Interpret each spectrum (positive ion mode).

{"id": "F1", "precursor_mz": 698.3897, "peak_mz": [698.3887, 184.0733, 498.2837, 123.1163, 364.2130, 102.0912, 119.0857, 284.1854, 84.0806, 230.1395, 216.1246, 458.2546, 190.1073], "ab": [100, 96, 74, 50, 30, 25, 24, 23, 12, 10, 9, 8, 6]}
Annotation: Fragments with one fitting formula: 123.1163 C9H15+, 119.0857 C9H11+, 102.0912 C5H12NO+, 84.0806 C5H10N+. No confident formula. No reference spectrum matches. It comes off at 58 s. CE 30.

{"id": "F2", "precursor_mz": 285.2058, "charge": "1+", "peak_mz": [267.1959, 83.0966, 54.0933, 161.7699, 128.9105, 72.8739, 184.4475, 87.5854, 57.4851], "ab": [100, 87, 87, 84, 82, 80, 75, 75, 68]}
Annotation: Tentative composition C16H29O4+. Another ion of the same compound would help confirm this. Much of the strong signal is not assigned to this ion. It comes off at 58 s. CE 30.

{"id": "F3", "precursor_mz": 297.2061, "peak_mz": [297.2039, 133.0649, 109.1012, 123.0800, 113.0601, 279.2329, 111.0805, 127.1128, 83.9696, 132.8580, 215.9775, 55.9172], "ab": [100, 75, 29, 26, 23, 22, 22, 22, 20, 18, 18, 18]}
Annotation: Tentative composition C17H29O4+. This scan alone may not settle the call. The spectrum may be mixed. It comes off at 58 s. CE 30.
Ranked candidates for C17H28O4 [M+H]+: 10-Deoxymethynolide, CCC1OC(=O)C(C)C(O)C(C)CC(C)C(=O)C=CC1C 0.22; CC1CCC2C(C)C(C)OC3COC4(C)CCC1C32OO4 0.07; CCCC1C(=O)C(C(=O)OC)C(C(C)C)C(C(C)C)C1=O 0.03; not listed 0.68
Peaks: 109.1012 C8H13+; 111.0805 C7H11O+; 113.0601 C6H9O2+; 123.0800 C8H11O+; 133.0649 C9H9O+; 297.2039 C17H29O4+ precursor

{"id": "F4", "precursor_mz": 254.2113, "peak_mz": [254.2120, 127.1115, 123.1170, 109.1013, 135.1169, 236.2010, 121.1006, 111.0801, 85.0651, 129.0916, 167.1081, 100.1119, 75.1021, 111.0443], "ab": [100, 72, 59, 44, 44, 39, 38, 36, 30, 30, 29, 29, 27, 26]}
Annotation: Tentative composition C15H28NO2+. The spectrum may be mixed. It comes off at 58 s. CE 30.
Peaks: 85.0651 C5H9O+; 100.1119 C6H14N+; 109.1013 C8H13+; 111.0443 C6H7O2+; 111.0801 C7H11O+; 121.1006 C9H13+; 123.1170 C9H15+; 127.1115 C8H15O+; 129.0916 C7H13O2+; 135.1169 C10H15+; 236.2010 C15H26NO+ (loss of H2O); 254.2120 C15H28NO2+ precursor

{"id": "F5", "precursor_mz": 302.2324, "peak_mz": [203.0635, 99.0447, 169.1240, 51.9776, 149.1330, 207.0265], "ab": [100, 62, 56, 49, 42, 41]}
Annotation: Tentative composition C16H32NO4+. This scan alone may not settle the call. Much of the strong signal is not assigned to this ion. The spectrum may be mixed. It comes off at 58 s. CE 30.

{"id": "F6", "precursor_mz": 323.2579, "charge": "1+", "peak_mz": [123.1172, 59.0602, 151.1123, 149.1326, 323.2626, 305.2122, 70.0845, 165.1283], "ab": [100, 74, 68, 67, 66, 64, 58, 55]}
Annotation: Tentative composition C20H35O3+. The spectrum may be mixed. It comes off at 58 s. CE 30.

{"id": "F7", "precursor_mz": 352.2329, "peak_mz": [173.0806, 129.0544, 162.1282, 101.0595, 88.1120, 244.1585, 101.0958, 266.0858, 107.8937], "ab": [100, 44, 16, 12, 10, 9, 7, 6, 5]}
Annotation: [M+NH4]+ of C16H30O7; best candidate, uncertain: 6-[2-[2-(2-butoxyethoxy)ethoxy]ethoxy]-6-oxohexanoic acid, CCCCOCCOCCOCCOC(=O)CCCCC(=O)O. It comes off at 58 s. CE 30.
Ranked candidates for C16H30O7 [M+NH4]+: 6-[2-[2-(2-butoxyethoxy)ethoxy]ethoxy]-6-oxohexanoic acid, CCCCOCCOCCOCCOC(=O)CCCCC(=O)O 0.55; not listed 0.45
Peaks: 101.0595 C5H9O2+; 101.0958 C6H13O+; 129.0544 C6H9O3+; 162.1282 C11H16N+; 173.0806 C8H13O4+

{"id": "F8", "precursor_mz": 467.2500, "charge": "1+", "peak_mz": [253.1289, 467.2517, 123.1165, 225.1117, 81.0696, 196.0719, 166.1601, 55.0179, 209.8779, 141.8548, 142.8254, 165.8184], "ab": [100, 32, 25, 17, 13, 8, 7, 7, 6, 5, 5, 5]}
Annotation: Fragments with one fitting formula: 123.1165 C9H15+, 81.0696 C6H9+, 55.0179 C3H3O+. Ranked ion formulas (unconfirmed): C22H35N4O7+ (70% of fragment height). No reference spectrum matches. It comes off at 58 s. CE 30.

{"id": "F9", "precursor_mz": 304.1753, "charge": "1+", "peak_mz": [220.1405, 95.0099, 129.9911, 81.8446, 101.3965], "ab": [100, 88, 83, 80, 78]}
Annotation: Tentative composition C14H26NO6+. This scan alone may not settle the call. Much of the strong signal is not assigned to this ion. The spectrum may be mixed. It comes off at 58 s. CE 30.

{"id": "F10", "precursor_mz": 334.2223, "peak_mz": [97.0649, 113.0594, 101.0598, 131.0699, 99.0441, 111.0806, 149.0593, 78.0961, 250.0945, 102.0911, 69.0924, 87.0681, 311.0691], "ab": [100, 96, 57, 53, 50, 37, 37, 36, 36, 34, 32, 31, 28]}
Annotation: Tentative composition C16H32NO6+. The spectrum may be mixed. It comes off at 58 s. CE 30.
Peaks: 97.0649 C6H9O+; 99.0441 C5H7O2+; 101.0598 C5H9O2+; 102.0911 C5H12NO+; 111.0806 C7H11O+; 113.0594 C6H9O2+; 131.0699 C6H11O3+; 149.0593 C9H9O2+

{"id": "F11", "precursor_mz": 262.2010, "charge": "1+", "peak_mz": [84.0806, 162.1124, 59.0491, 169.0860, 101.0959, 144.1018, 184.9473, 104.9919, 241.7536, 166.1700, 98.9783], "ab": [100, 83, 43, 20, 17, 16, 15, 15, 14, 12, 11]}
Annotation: Tentative composition C13H28NO4+. It comes off at 58 s. CE 30.
Peaks: 59.0491 C3H7O+; 84.0806 C5H10N+; 101.0959 C6H13O+; 144.1018 C7H14NO2+; 162.1124 C7H16NO3+

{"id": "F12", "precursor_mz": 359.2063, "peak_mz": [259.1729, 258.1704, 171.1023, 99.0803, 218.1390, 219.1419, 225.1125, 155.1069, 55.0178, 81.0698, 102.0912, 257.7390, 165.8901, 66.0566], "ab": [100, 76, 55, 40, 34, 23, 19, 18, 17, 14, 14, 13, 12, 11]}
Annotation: Tentative composition C18H31O7+. Another ion of the same compound would help confirm this. The spectrum may be mixed. It comes off at 58 s. CE 30.

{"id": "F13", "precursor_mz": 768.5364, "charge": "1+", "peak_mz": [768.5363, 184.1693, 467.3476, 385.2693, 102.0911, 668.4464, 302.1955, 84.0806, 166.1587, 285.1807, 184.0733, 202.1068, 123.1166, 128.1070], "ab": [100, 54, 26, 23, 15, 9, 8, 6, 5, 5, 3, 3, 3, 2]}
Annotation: Tentative composition C42H70N7O6+. Another ion of the same compound would help confirm this. It comes off at 59 s. CE 30.
Peaks: 84.0806 C5H10N+; 102.0911 C5H12NO+; 123.1166 C9H15+; 166.1587 C11H20N+; 184.1693 C11H22NO+; 202.1068 C9H16NO4+; 285.1807 C14H25N2O4+; 302.1955 C15H28NO5+; 668.4464 C36H58N7O5+; 768.5363 C42H70N7O6+ precursor

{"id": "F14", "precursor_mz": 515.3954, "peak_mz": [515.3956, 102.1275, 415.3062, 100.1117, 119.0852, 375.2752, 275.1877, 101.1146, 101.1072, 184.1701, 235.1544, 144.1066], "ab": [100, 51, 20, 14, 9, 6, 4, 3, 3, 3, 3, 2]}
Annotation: Ranked ion formulas (unconfirmed): C30H51N4O3+ (84% of fragment height). The first would be C30H50N4O3 as [M+H]+. Under C30H51N4O3+: peaks explained: 415.3062 C24H39N4O2+, 375.2752 C21H35N4O2+, 235.1544 C12H19N4O+, 184.1701 C11H22NO+, 119.0852 C9H11+, 102.1275 C6H16N+, 101.1072 C5H13N2+, 100.1117 C6H14N+. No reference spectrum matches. It comes off at 59 s. CE 30.

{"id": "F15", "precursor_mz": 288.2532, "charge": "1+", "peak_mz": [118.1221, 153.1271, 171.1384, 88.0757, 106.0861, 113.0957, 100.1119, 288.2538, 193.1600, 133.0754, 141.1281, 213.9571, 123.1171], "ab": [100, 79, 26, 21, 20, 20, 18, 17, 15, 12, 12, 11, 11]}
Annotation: Tentative composition C16H34NO3+. It comes off at 59 s. CE 30.
Peaks: 88.0757 C4H10NO+; 100.1119 C6H14N+; 106.0861 C4H12NO2+; 113.0957 C7H13O+; 118.1221 C6H16NO+; 123.1171 C9H15+; 141.1281 C9H17O+; 153.1271 C10H17O+; 171.1384 C10H19O2+; 288.2538 C16H34NO3+ precursor

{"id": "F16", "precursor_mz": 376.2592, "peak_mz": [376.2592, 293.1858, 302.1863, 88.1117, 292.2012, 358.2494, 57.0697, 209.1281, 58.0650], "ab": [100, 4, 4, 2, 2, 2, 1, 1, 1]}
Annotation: Likely CC(C)(C)C(=O)Nc1cc(NC(=O)C(C)(C)C)cc(NC(=O)C(C)(C)C)c1 (C21H33N3O3, [M+H]+). The spectrum may be mixed. It comes off at 59 s. CE 30.
Ranked candidates for C21H33N3O3 [M+H]+: CC(C)(C)C(=O)Nc1cc(NC(=O)C(C)(C)C)cc(NC(=O)C(C)(C)C)c1 0.75; not listed 0.25
Peaks: 57.0697 C4H9+ (piece *C(C)(C)C); 58.0650 C3H8N+; 88.1117 C5H14N+; 209.1281 C11H17N2O2+; 292.2012 C16H26N3O2+ (piece *Nc1cc(NC(=O)C(C)(C)C)cc(NC(=O)C(C)(C)C)c1); 293.1858 C16H25N2O3+ (loss of C5H9N); 302.1863 C17H24N3O2+ (loss of C4H10O); 376.2592 C21H34N3O3+ precursor

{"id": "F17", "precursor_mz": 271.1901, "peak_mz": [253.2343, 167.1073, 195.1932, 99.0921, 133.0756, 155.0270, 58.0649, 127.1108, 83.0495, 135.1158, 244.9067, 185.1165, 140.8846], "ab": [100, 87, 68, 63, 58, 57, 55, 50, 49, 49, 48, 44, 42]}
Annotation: The ion is C15H27O4+. This scan alone may not settle the call. It comes off at 59 s. CE 30.

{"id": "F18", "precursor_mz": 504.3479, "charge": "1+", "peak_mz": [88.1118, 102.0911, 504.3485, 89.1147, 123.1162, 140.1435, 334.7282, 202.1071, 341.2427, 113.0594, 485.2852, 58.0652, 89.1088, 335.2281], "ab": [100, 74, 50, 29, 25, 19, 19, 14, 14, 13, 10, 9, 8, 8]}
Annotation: Fragments with one fitting formula: 140.1435 C9H18N+, 123.1162 C9H15+, 113.0594 C6H9O2+, 102.0911 C5H12NO+, 88.1118 C5H14N+, 58.0652 C3H8N+. No confident formula. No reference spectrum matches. The spectrum may be mixed. It comes off at 60 s. CE 30.

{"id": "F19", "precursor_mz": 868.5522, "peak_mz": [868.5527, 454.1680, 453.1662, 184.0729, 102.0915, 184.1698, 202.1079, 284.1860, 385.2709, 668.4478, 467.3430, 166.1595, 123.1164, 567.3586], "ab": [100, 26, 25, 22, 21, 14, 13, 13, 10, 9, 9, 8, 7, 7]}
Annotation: Fragments with one fitting formula: 123.1164 C9H15+, 102.0915 C5H12NO+. No confident formula. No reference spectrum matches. The spectrum may be mixed. It comes off at 60 s. CE 30.

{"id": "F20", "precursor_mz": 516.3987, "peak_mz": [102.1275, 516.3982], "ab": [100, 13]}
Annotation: Tentative composition C27H54N3O6+. Another ion of the same compound would help confirm this. The spectrum may be mixed. It comes off at 60 s. CE 30.
Peaks: 102.1275 C6H16N+; 516.3982 C27H54N3O6+ precursor

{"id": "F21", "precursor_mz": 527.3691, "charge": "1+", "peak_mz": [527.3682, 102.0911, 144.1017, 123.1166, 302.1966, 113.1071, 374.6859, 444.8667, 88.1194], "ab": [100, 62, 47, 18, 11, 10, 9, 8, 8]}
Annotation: Tentative composition C28H51N2O7+. It comes off at 60 s. CE 30.
Peaks: 102.0911 C5H12NO+; 113.1071 C6H13N2+; 123.1166 C9H15+; 144.1017 C7H14NO2+; 302.1966 C15H28NO5+; 527.3682 C28H51N2O7+ precursor

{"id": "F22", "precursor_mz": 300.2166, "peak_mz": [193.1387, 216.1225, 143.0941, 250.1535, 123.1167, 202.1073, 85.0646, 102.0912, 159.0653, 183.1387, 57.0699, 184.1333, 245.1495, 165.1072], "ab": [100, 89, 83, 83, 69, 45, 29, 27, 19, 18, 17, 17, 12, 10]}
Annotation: Tentative composition C16H30NO4+. Another ion of the same compound would help confirm this. The spectrum may be mixed. It comes off at 60 s. CE 30.
Peaks: 57.0699 C4H9+; 85.0646 C5H9O+; 123.1167 C9H15+; 159.0653 C7H11O4+; 184.1333 C10H18NO2+; 202.1073 C9H16NO4+ (loss of C7H14); 216.1225 C10H18NO4+ (loss of C6H12)

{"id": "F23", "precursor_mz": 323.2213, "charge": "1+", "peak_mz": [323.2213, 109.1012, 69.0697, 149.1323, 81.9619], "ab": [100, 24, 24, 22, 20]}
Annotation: Ion C19H31O4+, likely [M+H]+ of C19H30O4; structure open. The spectrum may be mixed. It comes off at 60 s. CE 30.
Ranked candidates for C19H30O4 [M+H]+: CC(C)=CCCC(C)=CCCC(C)=CCOC(=O)CCC(=O)O 0.47; CCC(C)C(=O)OCCC(=O)OC1(C)C2CC3CC(C2)CC1C3 0.04; not listed 0.49
Peaks: 69.0697 C5H9+; 109.1012 C8H13+; 149.1323 C11H17+; 323.2213 C19H31O4+ precursor

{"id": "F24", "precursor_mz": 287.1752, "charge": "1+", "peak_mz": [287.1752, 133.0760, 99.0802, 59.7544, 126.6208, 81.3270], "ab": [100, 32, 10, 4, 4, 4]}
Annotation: Tentative composition C17H23N2O2+. It comes off at 60 s. CE 30.
Ranked candidates for C17H22N2O2 [M+H]+: Cc1nc2ccccc2n1CC1COC2(CCCCC2)O1 (in silico) 0.16; not listed 0.84
Peaks: 99.0802 C6H11O+; 133.0760 C8H9N2+; 287.1752 C17H23N2O2+ precursor

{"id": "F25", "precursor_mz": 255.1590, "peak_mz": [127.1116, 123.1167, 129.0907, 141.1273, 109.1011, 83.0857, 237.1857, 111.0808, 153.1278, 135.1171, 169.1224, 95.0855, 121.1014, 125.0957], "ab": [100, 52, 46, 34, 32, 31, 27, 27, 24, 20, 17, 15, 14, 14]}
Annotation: Ion C14H23O4+, likely [M+H]+ of C14H22O4; structure open. The spectrum may be mixed. It comes off at 61 s. CE 30.
Peaks: 83.0857 C6H11+; 95.0855 C7H11+; 109.1011 C8H13+; 111.0808 C7H11O+; 121.1014 C9H13+; 123.1167 C9H15+; 125.0957 C8H13O+; 127.1116 C8H15O+; 129.0907 C7H13O2+; 135.1171 C10H15+; 141.1273 C9H17O+; 153.1278 C10H17O+; 169.1224 C10H17O2+ (loss of C4H6O2)

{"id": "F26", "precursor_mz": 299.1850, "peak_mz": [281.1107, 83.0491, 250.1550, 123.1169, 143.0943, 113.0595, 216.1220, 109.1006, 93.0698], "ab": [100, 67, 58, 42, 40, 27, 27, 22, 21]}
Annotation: Tentative composition C16H27O5+. Another ion of the same compound would help confirm this. The spectrum may be mixed. It comes off at 61 s. CE 30.
Peaks: 83.0491 C5H7O+; 93.0698 C7H9+; 109.1006 C8H13+; 113.0595 C6H9O2+; 123.1169 C9H15+; 250.1550 C15H22O3+•

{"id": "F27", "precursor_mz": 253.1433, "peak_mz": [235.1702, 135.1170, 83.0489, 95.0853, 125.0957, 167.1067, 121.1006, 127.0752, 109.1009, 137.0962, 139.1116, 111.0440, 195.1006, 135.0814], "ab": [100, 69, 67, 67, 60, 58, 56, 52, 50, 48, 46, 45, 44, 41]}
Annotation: Tentative composition C14H21O4+. The spectrum may be mixed. It comes off at 61 s. CE 30.
Peaks: 83.0489 C5H7O+; 95.0853 C7H11+; 109.1009 C8H13+; 111.0440 C6H7O2+; 121.1006 C9H13+; 125.0957 C8H13O+; 127.0752 C7H11O2+; 135.1170 C10H15+; 137.0962 C9H13O+; 139.1116 C9H15O+; 167.1067 C10H15O2+ (loss of C4H6O2); 195.1006 C11H15O3+ (loss of C3H6O)

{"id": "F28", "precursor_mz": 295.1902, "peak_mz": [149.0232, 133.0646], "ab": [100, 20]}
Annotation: Tentative composition C17H27O4+. This scan alone may not settle the call. The spectrum may be mixed. It comes off at 61 s. CE 30.
Peaks: 133.0646 C9H9O+; 149.0232 C8H5O3+

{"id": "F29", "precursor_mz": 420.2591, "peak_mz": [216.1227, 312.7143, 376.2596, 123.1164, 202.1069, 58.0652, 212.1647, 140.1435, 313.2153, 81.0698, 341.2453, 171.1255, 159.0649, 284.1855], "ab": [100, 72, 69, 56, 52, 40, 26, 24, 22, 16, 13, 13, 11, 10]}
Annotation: Fragments with one fitting formula: 159.0649 C7H11O4+, 140.1435 C9H18N+, 123.1164 C9H15+, 81.0698 C6H9+, 58.0652 C3H8N+. No confident formula. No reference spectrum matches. It comes off at 61 s. CE 30.

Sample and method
Source: Caenorhabditis elegans
Acquired on: Thermo Orbitrap ID-X Tribrid
Study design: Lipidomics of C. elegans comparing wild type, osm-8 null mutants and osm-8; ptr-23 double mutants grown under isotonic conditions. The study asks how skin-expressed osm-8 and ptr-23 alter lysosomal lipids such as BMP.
Material: whole worms (day 1 adults)
Medium: NGM plates with OP50, 51 mM NaCl
Time: day 1 adult
Method: positive mode lipidomics, C18
Genotype: osm-8(dr170) mutant
Data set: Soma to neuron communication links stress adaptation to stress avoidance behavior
